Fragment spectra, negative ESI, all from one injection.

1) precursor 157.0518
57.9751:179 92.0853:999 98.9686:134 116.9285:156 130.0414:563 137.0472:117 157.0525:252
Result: Ion formula probably C8H5N4-. Some main peaks are unassigned, so the spectrum may be mixed. Elutes at 14.8 min. CE 40.

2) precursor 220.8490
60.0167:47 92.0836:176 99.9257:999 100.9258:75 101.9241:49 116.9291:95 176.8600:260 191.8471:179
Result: Reads as inorganic or metal-containing ion. Elutes at 14.9 min. CE 40.

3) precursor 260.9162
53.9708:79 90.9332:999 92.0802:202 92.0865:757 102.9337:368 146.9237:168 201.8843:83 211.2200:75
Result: Reads as inorganic or metal-containing ion. Elutes at 14.8 min. CE 40.

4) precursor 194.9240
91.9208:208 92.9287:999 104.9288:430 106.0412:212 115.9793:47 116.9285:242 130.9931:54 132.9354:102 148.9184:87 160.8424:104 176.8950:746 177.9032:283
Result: Reads as inorganic or metal-containing ion. Elutes at 14.8 min. CE 40.

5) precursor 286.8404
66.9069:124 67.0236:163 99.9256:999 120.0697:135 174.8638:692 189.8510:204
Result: Reads as inorganic or metal-containing ion. Elutes at 14.8 min. CE 40.

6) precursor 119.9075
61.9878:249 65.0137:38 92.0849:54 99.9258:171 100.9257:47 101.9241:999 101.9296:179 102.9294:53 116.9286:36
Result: Reads as inorganic or metal-containing ion. The spectrum may be mixed. Elutes at 14.8 min. CE 40.

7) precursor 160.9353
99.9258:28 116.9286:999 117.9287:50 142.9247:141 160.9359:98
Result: Reads as inorganic or metal-containing ion. Elutes at 14.8 min. CE 40.

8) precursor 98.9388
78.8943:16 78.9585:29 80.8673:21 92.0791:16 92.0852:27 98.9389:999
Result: Reads as inorganic or metal-containing ion. Elutes at 14.8 min. CE 40.

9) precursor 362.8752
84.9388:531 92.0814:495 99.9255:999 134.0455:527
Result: Reads as inorganic or metal-containing ion. A better scan would help confirm this. Elutes at 14.9 min. CE 40.

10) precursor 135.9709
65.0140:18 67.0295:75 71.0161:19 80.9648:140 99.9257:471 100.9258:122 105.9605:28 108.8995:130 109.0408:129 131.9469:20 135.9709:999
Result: C2H2NO4S-; most likely C2H3NO4S as [M-H]-. No structure assigned. Elutes at 14.9 min. CE 40.

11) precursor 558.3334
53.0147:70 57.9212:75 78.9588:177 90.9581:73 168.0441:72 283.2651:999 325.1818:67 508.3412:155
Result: Tentatively the lipid LPC 18:0 (C26H54NO7P, [M+Cl]-). Elutes at 14.9 min. CE 40.
Peak assignments: 283.2651 C18H35O2-; 168.0441 C5H11ClNO3-; 90.9581 CO3P-

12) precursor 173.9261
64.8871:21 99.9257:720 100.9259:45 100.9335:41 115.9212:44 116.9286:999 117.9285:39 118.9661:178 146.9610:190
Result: Reads as inorganic or metal-containing ion. Elutes at 14.8 min. CE 40.

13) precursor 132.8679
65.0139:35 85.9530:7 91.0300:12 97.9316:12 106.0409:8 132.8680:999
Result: No formula scored well. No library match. Elutes at 14.9 min. CE 40.

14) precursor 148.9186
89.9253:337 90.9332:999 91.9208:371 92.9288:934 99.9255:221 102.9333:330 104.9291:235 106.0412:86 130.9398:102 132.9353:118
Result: Reads as inorganic or metal-containing ion. Elutes at 14.7 min. CE 40.

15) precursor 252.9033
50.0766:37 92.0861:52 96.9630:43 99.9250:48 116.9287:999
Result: Reads as inorganic or metal-containing ion. Elutes at 14.9 min. CE 40.

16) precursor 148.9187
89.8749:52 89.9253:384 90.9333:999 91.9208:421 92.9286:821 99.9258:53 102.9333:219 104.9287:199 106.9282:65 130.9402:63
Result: Reads as inorganic or metal-containing ion. Elutes at 14.9 min. CE 40.

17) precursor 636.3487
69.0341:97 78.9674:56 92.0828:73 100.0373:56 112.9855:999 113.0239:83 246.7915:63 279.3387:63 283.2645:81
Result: Ion formula probably C28H56NNaO11P-. This ion alone may not settle the call. Elutes at 14.8 min. CE 40.
Peak assignments: 283.2645 C18H35O2-; 113.0239 C5H5O3-; 112.9855 C2H2NaO4-; 100.0373 C2H7NNaO2-; 69.0341 C4H5O-

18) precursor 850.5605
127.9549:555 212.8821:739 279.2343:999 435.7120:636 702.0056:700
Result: Probably PC 38:6, C46H80NO8P, as [M+HCOO]-. Some main peaks are unassigned, so the spectrum may be mixed. Elutes at 14.9 min. CE 40.

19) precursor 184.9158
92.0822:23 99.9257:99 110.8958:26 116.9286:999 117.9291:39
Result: Reads as inorganic or metal-containing ion. Elutes at 14.9 min. CE 40.

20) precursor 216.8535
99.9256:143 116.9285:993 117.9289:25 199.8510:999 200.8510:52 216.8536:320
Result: Reads as inorganic or metal-containing ion. Elutes at 14.9 min. CE 40.

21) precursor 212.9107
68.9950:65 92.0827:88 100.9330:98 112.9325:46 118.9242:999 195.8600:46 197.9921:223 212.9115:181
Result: Reads as inorganic or metal-containing ion. Elutes at 14.8 min. CE 40.

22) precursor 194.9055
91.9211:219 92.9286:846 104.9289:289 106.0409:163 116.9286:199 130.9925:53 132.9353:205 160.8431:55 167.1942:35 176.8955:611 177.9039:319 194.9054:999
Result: Reads as inorganic or metal-containing ion. The spectrum may be mixed. Elutes at 14.8 min. CE 40.

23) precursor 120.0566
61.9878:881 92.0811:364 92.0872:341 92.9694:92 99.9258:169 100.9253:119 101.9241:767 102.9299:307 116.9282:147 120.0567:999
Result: Reads as inorganic or metal-containing ion. The spectrum may be mixed. Elutes at 14.9 min. CE 40.

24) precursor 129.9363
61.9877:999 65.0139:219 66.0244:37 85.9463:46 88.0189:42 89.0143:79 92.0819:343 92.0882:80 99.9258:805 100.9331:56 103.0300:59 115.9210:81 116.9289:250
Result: Reads as inorganic or metal-containing ion. Elutes at 14.8 min. CE 40.

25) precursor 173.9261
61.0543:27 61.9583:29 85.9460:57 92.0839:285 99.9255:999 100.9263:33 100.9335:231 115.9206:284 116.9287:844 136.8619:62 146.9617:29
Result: Reads as inorganic or metal-containing ion. Elutes at 14.8 min. CE 40.

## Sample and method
Source: Canis lupus familiaris
Instrument: Thermo Q Exactive Orbitrap
Preparation in this study: Serum (100 µL) precipitated with 8:1:1 acetonitrile:methanol:acetone, dried, reconstituted in 0.1% formic acid; reversed-phase C18-PFP UHPLC, Q Exactive Orbitrap, positive and negative ESI separate injections.
Material: serum
Sample: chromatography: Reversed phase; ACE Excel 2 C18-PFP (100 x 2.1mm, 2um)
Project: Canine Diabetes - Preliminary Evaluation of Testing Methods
